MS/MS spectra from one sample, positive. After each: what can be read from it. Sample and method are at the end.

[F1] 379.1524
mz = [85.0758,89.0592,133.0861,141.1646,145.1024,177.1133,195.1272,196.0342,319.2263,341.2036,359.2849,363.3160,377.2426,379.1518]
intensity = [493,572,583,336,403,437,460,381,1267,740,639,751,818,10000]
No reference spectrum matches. Formula: undetermined. Small ions: 133.0861 C6H13O3+, 89.0592 C4H9O2+, 85.0758 C4H9N2+. Often a marker: 133.0861 (polyethylene glycol unit), 89.0592 (polyethylene glycol unit); isomers are possible. Retention 6.3 min.

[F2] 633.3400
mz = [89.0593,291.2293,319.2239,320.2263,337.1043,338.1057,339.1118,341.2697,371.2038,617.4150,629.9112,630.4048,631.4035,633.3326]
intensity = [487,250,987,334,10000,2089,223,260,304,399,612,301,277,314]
Ion formula probably C36H50NaO8+. Confidence 0.67. Retention 6.3 min.
Assigned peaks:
- 319.2239: C18H32NaO3+
- 337.1043: C18H18NaO5+
- 633.3326: C36H50NaO8+ precursor

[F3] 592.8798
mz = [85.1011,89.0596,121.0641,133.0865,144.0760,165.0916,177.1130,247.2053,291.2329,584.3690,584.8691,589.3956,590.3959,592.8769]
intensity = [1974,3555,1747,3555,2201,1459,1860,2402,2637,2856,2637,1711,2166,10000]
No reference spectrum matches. Formula: undetermined. Small ions: 165.0916 C10H13O2+, 144.0760 C5H10N3O2+, 133.0865 C6H13O3+, 89.0596 C4H9O2+, 85.1011 C6H13+. Often a marker: 133.0865 (polyethylene glycol unit), 89.0596 (polyethylene glycol unit); isomers are possible. Retention 6.2 min.

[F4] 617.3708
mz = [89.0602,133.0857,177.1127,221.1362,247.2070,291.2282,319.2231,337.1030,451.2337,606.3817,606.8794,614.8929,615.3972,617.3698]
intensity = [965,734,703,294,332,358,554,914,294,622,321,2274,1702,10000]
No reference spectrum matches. Formula: undetermined. Small ions: 133.0857 C6H13O3+, 89.0602 C4H9O2+. Often a marker: 133.0857 (polyethylene glycol unit), 89.0602 (polyethylene glycol unit); isomers are possible. Retention 6.2 min.

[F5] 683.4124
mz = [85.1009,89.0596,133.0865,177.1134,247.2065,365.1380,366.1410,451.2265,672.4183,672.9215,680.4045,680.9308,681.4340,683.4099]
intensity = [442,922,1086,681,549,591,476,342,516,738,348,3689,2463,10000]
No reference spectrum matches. Formula: undetermined. Small ions: 133.0865 C6H13O3+, 89.0596 C4H9O2+, 85.1009 C6H13+. Often a marker: 133.0865 (polyethylene glycol unit), 89.0596 (polyethylene glycol unit); isomers are possible. Retention 6.2 min.

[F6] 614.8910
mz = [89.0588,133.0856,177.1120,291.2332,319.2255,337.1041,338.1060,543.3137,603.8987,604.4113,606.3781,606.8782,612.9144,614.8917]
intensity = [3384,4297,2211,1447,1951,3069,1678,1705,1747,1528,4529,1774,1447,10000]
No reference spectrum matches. Formula: undetermined. Small ions: 133.0856 C6H13O3+. Often a marker: 133.0856 (polyethylene glycol unit); isomers are possible. Retention 6.2 min.

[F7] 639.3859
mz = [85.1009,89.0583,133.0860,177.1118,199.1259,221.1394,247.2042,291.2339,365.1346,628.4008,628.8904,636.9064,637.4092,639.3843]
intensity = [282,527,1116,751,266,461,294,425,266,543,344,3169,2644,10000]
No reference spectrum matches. Formula: undetermined. Small ions: 133.0860 C6H13O3+, 85.1009 C6H13+. Often a marker: 133.0860 (polyethylene glycol unit); isomers are possible. Retention 6.2 min.

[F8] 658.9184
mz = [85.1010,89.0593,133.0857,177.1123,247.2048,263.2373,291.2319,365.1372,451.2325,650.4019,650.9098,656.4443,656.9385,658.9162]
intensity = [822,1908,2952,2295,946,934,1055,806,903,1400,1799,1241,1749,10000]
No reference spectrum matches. Formula: undetermined. Small ions: 133.0857 C6H13O3+, 89.0593 C4H9O2+, 85.1010 C6H13+. Often a marker: 133.0857 (polyethylene glycol unit), 89.0593 (polyethylene glycol unit); isomers are possible. Retention 6.2 min.

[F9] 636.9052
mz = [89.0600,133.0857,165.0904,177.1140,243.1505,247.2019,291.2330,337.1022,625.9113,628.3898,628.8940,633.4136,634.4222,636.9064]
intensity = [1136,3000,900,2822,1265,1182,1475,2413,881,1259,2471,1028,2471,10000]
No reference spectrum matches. Formula: undetermined. Small ions: 133.0857 C6H13O3+, 89.0600 C4H9O2+. Often a marker: 133.0857 (polyethylene glycol unit), 89.0600 (polyethylene glycol unit); isomers are possible. Retention 6.2 min.

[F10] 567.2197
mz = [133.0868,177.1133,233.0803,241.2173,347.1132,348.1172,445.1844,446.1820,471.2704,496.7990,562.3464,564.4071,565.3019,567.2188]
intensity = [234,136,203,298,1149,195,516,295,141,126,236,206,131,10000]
Ion formula probably C29H36NaO10+. Confidence 0.82. Retention 6.2 min.
Assigned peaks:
- 133.0868: C6H13O3+
- 233.0803: C13H13O4+
- 347.1132: C18H19O7+
- 567.2188: C29H36NaO10+ precursor

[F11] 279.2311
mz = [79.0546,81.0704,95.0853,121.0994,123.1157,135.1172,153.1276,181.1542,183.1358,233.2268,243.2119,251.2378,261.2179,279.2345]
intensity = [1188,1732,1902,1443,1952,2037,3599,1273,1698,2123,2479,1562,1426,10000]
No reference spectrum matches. Formula: undetermined. Small ions: 153.1276 C10H17O+, 135.1172 C10H15+, 95.0853 C7H11+, 81.0704 C6H9+, 79.0546 C6H7+. Retention 6.3 min.

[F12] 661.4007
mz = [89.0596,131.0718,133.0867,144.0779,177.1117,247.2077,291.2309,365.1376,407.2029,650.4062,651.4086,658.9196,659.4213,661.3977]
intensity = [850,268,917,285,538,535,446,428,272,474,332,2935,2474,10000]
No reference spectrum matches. Formula: undetermined. Small ions: 89.0596 C4H9O2+. Often a marker: 89.0596 (polyethylene glycol unit); isomers are possible. Retention 6.2 min.

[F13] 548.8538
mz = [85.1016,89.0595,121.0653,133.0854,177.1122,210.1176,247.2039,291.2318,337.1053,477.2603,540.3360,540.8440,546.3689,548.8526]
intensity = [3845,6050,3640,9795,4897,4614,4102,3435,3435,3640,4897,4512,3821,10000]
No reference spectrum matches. Formula: undetermined. Small ions: 121.0653 C8H9O+, 89.0595 C4H9O2+, 85.1016 C6H13+. Often a marker: 89.0595 (polyethylene glycol unit); isomers are possible. Retention 6.2 min.

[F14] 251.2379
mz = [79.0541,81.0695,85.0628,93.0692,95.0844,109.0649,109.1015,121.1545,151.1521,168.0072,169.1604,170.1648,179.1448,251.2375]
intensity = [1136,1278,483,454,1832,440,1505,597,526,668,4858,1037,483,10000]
Ion formula probably C17H31O+. This scan alone may not settle the call. Retention 6.3 min.

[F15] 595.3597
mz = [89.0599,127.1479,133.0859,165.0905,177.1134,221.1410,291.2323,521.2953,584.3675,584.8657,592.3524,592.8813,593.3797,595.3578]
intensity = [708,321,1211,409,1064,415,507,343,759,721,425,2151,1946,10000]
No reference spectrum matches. Formula: undetermined. Small ions: 133.0859 C6H13O3+, 127.1479 C9H19+, 89.0599 C4H9O2+. Often a marker: 133.0859 (polyethylene glycol unit), 89.0599 (polyethylene glycol unit); isomers are possible. Retention 6.2 min.

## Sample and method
Organism: Homo sapiens
Instrument: maXis
Sample: material: feces
Data set: Danone fermentation study
Repository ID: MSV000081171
